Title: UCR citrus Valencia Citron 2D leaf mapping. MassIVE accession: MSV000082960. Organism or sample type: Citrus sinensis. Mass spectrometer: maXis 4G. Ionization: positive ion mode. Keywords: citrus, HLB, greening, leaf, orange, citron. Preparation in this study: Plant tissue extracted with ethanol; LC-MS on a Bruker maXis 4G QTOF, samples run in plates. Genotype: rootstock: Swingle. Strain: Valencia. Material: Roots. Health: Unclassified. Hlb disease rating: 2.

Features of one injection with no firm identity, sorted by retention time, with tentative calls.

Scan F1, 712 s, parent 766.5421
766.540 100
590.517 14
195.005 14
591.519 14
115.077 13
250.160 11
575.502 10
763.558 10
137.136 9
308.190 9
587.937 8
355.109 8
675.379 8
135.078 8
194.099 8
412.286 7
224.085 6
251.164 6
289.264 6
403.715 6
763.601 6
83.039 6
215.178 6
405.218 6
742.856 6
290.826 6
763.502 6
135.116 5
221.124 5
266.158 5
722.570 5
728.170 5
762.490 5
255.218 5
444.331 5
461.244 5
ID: Tentative composition C41H77NNaO10+. This ion alone may not settle the call.

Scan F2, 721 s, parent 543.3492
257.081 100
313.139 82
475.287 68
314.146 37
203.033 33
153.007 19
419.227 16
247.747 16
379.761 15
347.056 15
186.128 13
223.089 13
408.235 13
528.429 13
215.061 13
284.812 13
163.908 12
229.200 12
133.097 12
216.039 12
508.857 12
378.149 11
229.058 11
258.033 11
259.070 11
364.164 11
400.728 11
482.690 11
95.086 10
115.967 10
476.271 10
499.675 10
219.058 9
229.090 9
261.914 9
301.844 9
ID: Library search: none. Formula: undetermined. Precursor loses C5H8 to 475.287. Low-mass fragments fit 95.086 C7H11+.

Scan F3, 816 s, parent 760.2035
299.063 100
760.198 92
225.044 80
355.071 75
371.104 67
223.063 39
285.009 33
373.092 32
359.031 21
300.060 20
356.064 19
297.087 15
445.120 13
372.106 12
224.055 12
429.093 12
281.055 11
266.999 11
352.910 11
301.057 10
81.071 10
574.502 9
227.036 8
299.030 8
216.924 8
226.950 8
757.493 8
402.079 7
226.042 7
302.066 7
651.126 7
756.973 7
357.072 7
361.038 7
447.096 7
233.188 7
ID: Reads as siloxane background ion.
